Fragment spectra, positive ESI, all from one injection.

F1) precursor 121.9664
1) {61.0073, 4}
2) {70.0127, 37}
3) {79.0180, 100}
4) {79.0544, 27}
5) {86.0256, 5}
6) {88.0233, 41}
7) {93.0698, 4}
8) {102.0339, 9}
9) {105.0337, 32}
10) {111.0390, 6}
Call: Not annotated. Collision energy 10.

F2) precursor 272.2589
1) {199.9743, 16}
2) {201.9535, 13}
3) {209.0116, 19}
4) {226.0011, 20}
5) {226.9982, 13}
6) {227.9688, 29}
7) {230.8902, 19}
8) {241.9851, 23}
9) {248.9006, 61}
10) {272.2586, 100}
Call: Ion formula probably C16H34NO2+. Collision energy 10.

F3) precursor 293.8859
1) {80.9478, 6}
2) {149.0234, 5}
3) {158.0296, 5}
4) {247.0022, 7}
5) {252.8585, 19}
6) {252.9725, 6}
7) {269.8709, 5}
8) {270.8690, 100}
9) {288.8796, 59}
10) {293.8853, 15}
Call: Likely inorganic or metal-containing ion. Collision energy 10.

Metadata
Source given for the study: Homo sapiens
Data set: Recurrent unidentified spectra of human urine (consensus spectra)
